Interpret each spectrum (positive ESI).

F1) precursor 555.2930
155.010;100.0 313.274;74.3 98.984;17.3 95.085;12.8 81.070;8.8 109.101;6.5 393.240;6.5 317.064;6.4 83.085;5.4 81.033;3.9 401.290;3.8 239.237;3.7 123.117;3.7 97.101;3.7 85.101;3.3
Probably LPI 16:0, C25H49O12P, as [M+H-H2O]+. (p = 0.83). Retention time: 8.8 min.
Peak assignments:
81.070 C6H9+
83.085 C6H11+
95.085 C7H11+
98.984 H4O4P+
109.101 C8H13+
155.010 C3H8O5P+
313.274 C19H37O3+
317.064 C9H18O10P+
393.240 C19H38O6P+

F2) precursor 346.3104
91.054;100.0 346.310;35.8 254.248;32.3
Ion C23H40NO+, likely [M]+ of C23H40NO; structure open. Class: Benzene and substituted derivatives. (p = 0.89). Retention time: 8.8 min.
Possible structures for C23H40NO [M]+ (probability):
0.06 CC(=O)CCCCCCCCCCCC[N+](C)(C)Cc1ccccc1
0.04 CCCCCCCCCCCC(=O)CC[N+](C)(C)Cc1ccccc1 (in silico)
0.03 CCCCCCCCC(=O)CCCCC[N+](C)(C)Cc1ccccc1 (in silico)
0.87 something else
Peak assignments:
91.054 C7H7+
254.248 C16H32NO+
346.310 C23H40NO+ precursor

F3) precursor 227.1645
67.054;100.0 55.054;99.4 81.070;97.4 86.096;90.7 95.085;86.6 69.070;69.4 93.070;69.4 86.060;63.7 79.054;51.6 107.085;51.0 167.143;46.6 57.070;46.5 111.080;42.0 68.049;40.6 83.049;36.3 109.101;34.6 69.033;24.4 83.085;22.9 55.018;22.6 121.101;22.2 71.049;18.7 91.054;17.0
Losses from the precursor: C2H4O2 to 167.143. Small ions: 167.143 C11H19O+, 121.101 C9H13+, 111.080 C7H11O+, 109.101 C8H13+, 107.085 C8H11+, 95.085 C7H11+, 93.070 C7H9+, 83.085 C6H11+, 83.049 C5H7O+, 81.070 C6H9+, 79.054 C6H7+, 71.049 C4H7O+, 69.070 C5H9+, 69.033 C4H5O+, 67.054 C5H7+, 57.070 C4H9+, 55.054 C4H7+, 55.018 C3H3O+. Retention time: 8.9 min.

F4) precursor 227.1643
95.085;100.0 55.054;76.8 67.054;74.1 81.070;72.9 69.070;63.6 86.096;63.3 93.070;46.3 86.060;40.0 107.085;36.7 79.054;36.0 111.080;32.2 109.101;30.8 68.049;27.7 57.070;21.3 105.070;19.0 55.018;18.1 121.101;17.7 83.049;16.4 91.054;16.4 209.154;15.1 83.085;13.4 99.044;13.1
Losses from the precursor: H2O to 209.154. Small ions: 121.101 C9H13+, 111.080 C7H11O+, 109.101 C8H13+, 107.085 C8H11+, 99.044 C5H7O2+, 95.085 C7H11+, 93.070 C7H9+, 83.085 C6H11+, 83.049 C5H7O+, 81.070 C6H9+, 79.054 C6H7+, 69.070 C5H9+, 67.054 C5H7+, 57.070 C4H9+, 55.054 C4H7+, 55.018 C3H3O+. Retention time: 8.3 min.

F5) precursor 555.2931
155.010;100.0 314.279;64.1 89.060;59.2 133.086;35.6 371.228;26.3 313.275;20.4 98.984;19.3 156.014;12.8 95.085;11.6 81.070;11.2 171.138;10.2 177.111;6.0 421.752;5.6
Best ion formula, uncertain: C30H44NaO8+. (p = 0.51). Retention time: 8.7 min.
Peak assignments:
81.070 C6H9+
95.085 C7H11+
171.138 C10H19O2+

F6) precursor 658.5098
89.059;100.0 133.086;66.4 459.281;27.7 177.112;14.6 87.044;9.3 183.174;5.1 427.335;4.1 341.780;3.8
Ion C33H72NO11+, likely [M+NH4]+ of C33H68O11; structure open. Class: Organooxygen compounds. (p = 0.78). Retention time: 9.0 min.
Possible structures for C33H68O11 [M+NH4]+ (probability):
0.23 C13-Alcohol-10-ethoxylate, CCCCCCCCCCCCCOCCOCCOCCOCCOCCOCCOCCOCCOCCOCCO
0.20 CCCCCCCCCCCC(C)OCCOCCOCCOCCOCCOCCOCCOCCOCCOCCO
0.05 CC(C)CCCCCCCCCCOCCOCCOCCOCCOCCOCCOCCOCCOCCOCCO
0.52 something else
Peak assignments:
87.044 C4H7O2+
89.059 C4H9O2+
133.086 C6H13O3+
177.112 C8H17O4+
183.174 C12H23O+
459.281 C20H43O11+

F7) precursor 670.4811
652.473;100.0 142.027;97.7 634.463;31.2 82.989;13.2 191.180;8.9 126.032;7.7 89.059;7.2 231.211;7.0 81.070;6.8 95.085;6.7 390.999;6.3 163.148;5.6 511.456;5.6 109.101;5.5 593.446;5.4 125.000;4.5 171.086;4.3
Small ions: 163.148 C12H19+, 109.101 C8H13+, 95.085 C7H11+, 89.059 C4H9O2+, 81.070 C6H9+. Formula candidates: C44H64NO4+, score 0.33. Retention time: 9.1 min.

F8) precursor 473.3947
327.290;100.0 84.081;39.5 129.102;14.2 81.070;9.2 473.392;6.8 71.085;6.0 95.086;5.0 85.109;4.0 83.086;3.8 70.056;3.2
Formula candidates: C26H53N2O5+, score 0.59. Assuming C26H53N2O5+: assigned ions: 327.290 C20H39O3+, 129.102 C6H13N2O+, 95.086 C7H11+, 84.081 C5H10N+, 81.070 C6H9+, 71.085 C5H11+. Retention time: 8.9 min.

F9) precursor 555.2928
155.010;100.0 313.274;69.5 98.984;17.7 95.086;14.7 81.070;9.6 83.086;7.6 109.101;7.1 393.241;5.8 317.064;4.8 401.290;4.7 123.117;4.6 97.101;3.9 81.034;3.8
Probably LPI 16:0, C25H49O12P, as [M+H-H2O]+. (p = 0.83). Retention time: 9.1 min.
Peak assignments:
81.070 C6H9+
83.086 C6H11+
95.086 C7H11+
98.984 H4O4P+
109.101 C8H13+
123.117 C9H15+
155.010 C3H8O5P+
313.274 C19H37O3+
317.064 C9H18O10P+
393.241 C19H38O6P+
401.290 C22H41O6+

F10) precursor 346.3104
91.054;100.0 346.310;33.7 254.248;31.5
Ion C23H40NO+, likely [M]+ of C23H40NO; structure open. Class: Benzene and substituted derivatives. (p = 0.89). Retention time: 8.5 min.
Possible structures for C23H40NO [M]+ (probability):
0.06 CC(=O)CCCCCCCCCCCC[N+](C)(C)Cc1ccccc1
0.04 CCCCCCCCCCCC(=O)CC[N+](C)(C)Cc1ccccc1 (in silico)
0.03 CCCCCCCCC(=O)CCCCC[N+](C)(C)Cc1ccccc1 (in silico)
0.87 something else
Peak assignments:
91.054 C7H7+
254.248 C16H32NO+
346.310 C23H40NO+ precursor

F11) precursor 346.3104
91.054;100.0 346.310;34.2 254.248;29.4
Ion C23H40NO+, likely [M]+ of C23H40NO; structure open. Class: Benzene and substituted derivatives. (p = 0.89). Retention time: 8.4 min.
Possible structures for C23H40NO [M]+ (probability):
0.06 CC(=O)CCCCCCCCCCCC[N+](C)(C)Cc1ccccc1
0.04 CCCCCCCCCCCC(=O)CC[N+](C)(C)Cc1ccccc1 (in silico)
0.03 CCCCCCCCC(=O)CCCCC[N+](C)(C)Cc1ccccc1 (in silico)
0.87 something else
Peak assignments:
91.054 C7H7+
254.248 C16H32NO+
346.310 C23H40NO+ precursor

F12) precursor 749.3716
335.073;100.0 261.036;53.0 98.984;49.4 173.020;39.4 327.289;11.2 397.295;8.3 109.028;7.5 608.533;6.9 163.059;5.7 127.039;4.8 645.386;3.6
Likely LPIM1(17:0/0:0), CCCCCCCCCCCCCCCCC(=O)OCC(O)COP(=O)(O)OC1C(O)C(O)C(O)C(O)C1OC1OC(CO)C(O)C(O)C1O or a close isomer (C32H61O17P, [M+H]+). (p = 0.74). Retention time: 8.9 min.
Possible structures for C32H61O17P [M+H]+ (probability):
0.74 LPIM1(17:0/0:0), CCCCCCCCCCCCCCCCC(=O)OCC(O)COP(=O)(O)OC1C(O)C(O)C(O)C(O)C1OC1OC(CO)C(O)C(O)C1O
0.26 something else
Peak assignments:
98.984 H4O4P+
109.028 C6H5O2+
127.039 C6H7O3+
163.059 C6H11O5+
173.020 C3H10O6P+
261.036 C6H14O9P+
327.289 C20H39O3+
335.073 C9H20O11P+
397.295 C23H41O5+

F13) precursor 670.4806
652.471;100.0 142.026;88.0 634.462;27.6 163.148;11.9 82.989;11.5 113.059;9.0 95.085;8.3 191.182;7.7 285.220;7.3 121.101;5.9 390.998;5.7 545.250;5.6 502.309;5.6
Small ions: 163.148 C12H19+, 121.101 C9H13+, 95.085 C7H11+. Retention time: 9.0 min.

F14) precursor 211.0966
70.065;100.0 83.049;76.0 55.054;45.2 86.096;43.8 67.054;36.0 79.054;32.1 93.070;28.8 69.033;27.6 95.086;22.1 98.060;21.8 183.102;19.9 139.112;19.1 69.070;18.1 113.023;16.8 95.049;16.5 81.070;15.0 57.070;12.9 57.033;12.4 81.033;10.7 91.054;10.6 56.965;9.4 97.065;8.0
Losses from the precursor: CO to 183.102, C5H8O4 to 79.054. Small ions: 139.112 C9H15O+, 113.023 C5H5O3+, 97.065 C6H9O+, 95.086 C7H11+, 95.049 C6H7O+, 93.070 C7H9+, 91.054 C7H7+, 83.049 C5H7O+, 81.070 C6H9+, 81.033 C5H5O+, 79.054 C6H7+, 70.065 C4H8N+, 69.070 C5H9+, 69.033 C4H5O+, 67.054 C5H7+, 57.070 C4H9+, 57.033 C3H5O+, 55.054 C4H7+. Retention time: 8.4 min.

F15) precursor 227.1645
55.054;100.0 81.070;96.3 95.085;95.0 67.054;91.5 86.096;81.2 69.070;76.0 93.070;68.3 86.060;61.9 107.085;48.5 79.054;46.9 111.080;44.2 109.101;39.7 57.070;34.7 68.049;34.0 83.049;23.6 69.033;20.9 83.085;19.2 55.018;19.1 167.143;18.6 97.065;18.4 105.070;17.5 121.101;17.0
Losses from the precursor: C2H4O2 to 167.143. Small ions: 167.143 C11H19O+, 121.101 C9H13+, 111.080 C7H11O+, 109.101 C8H13+, 107.085 C8H11+, 97.065 C6H9O+, 95.085 C7H11+, 93.070 C7H9+, 83.085 C6H11+, 83.049 C5H7O+, 81.070 C6H9+, 79.054 C6H7+, 69.070 C5H9+, 69.033 C4H5O+, 67.054 C5H7+, 57.070 C4H9+, 55.054 C4H7+, 55.018 C3H3O+. Retention time: 8.8 min.

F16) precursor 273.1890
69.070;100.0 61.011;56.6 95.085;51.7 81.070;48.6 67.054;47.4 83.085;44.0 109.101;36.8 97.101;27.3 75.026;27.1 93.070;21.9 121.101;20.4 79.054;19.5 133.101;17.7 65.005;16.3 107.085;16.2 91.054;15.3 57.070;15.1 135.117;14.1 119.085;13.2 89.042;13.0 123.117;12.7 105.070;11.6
Formula candidates: C15H29O2S+, score 0.86. Assuming C15H29O2S+: fragment formulas: 135.117 C10H15+, 133.101 C10H13+, 123.117 C9H15+, 121.101 C9H13+, 119.085 C9H11+, 109.101 C8H13+, 107.085 C8H11+, 105.070 C8H9+, 97.101 C7H13+, 95.085 C7H11+, 93.070 C7H9+, 91.054 C7H7+, 89.042 C4H9S+, 83.085 C6H11+, 81.070 C6H9+, 79.054 C6H7+, 75.026 C3H7S+, 69.070 C5H9+, 67.054 C5H7+, 65.005 CH5OS+, 61.011 C2H5S+, 57.070 C4H9+. Retention time: 8.2 min.

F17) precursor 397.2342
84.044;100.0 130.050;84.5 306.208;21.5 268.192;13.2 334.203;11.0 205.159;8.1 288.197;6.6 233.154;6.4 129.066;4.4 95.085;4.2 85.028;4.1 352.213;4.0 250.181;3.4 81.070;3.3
Ion C20H33N2O6+, likely [M+H]+ of C20H32N2O6; structure open. (p = 0.77). Retention time: 8.2 min.
Peak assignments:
84.044 C4H6NO+
85.028 C4H5O2+
95.085 C7H11+
129.066 C5H9N2O2+
130.050 C5H8NO3+
205.159 C14H21O+
233.154 C15H21O2+
268.192 C15H26NO3+
352.213 C19H30NO5+

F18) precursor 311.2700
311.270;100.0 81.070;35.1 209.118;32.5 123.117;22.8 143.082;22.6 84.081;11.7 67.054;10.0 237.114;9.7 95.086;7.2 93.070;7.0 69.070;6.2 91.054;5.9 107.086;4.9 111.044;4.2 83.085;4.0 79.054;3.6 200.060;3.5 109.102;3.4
Best ion formula, uncertain: C18H35N2O2+. (p = 0.67). Retention time: 9.0 min.
Possible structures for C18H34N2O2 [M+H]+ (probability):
0.14 Jietacin A, C=C[N+]([O-])=NCCCCCCCC(=O)CCCCCC(C)C
0.86 something else
Peak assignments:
67.054 C5H7+
69.070 C5H9+
79.054 C6H7+
81.070 C6H9+
83.085 C6H11+
84.081 C5H10N+
91.054 C7H7+
93.070 C7H9+
95.086 C7H11+
107.086 C8H11+
111.044 C6H7O2+
123.117 C9H15+
143.082 C6H11N2O2+
311.270 C18H35N2O2+ precursor

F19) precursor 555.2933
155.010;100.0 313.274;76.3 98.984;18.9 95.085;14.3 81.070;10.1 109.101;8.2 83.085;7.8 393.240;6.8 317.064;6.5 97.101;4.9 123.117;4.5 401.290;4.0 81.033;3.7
Probably LPI 16:0, C25H49O12P, as [M+H-H2O]+. (p = 0.83). Retention time: 8.2 min.
Peak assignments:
81.070 C6H9+
83.085 C6H11+
95.085 C7H11+
97.101 C7H13+
98.984 H4O4P+
109.101 C8H13+
123.117 C9H15+
155.010 C3H8O5P+
313.274 C19H37O3+
317.064 C9H18O10P+
393.240 C19H38O6P+
401.290 C22H41O6+

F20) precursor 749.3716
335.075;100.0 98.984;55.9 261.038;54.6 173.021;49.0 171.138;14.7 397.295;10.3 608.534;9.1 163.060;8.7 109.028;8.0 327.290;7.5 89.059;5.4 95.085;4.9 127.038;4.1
Likely LPIM1(17:0/0:0), CCCCCCCCCCCCCCCCC(=O)OCC(O)COP(=O)(O)OC1C(O)C(O)C(O)C(O)C1OC1OC(CO)C(O)C(O)C1O or a close isomer (C32H61O17P, [M+H]+). (p = 0.73). Retention time: 8.6 min.
Possible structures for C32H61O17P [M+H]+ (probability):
0.73 LPIM1(17:0/0:0), CCCCCCCCCCCCCCCCC(=O)OCC(O)COP(=O)(O)OC1C(O)C(O)C(O)C(O)C1OC1OC(CO)C(O)C(O)C1O
0.27 something else
Peak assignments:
89.059 C4H9O2+
95.085 C7H11+
98.984 H4O4P+
109.028 C6H5O2+
127.038 C6H7O3+
163.060 C6H11O5+
171.138 C10H19O2+
173.021 C3H10O6P+
261.038 C6H14O9P+
327.290 C20H39O3+
397.295 C23H41O5+

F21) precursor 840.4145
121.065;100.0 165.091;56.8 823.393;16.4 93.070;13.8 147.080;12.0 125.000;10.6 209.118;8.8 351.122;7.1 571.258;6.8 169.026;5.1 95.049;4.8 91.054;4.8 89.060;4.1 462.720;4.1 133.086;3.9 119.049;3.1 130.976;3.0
Small ions: 165.091 C10H13O2+, 121.065 C8H9O+, 93.070 C7H9+. Retention time: 8.2 min.

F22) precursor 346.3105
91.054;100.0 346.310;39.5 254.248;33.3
Ion C23H40NO+, likely [M]+ of C23H40NO; structure open. Class: Benzene and substituted derivatives. (p = 0.89). Retention time: 8.8 min.
Possible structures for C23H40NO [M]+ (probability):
0.06 CC(=O)CCCCCCCCCCCC[N+](C)(C)Cc1ccccc1
0.04 CCCCCCCCCCCC(=O)CC[N+](C)(C)Cc1ccccc1 (in silico)
0.03 CCCCCCCCC(=O)CCCCC[N+](C)(C)Cc1ccccc1 (in silico)
0.87 something else
Peak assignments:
91.054 C7H7+
254.248 C16H32NO+
346.310 C23H40NO+ precursor

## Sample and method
Sample origin: Streptomyces coelicolor
Instrument: Orbitrap ID-X
Preparation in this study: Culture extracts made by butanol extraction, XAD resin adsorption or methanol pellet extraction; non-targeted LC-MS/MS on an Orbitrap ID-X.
Extract: butanol
Method: Orbitrap ID-X LC-MS/MS
Project: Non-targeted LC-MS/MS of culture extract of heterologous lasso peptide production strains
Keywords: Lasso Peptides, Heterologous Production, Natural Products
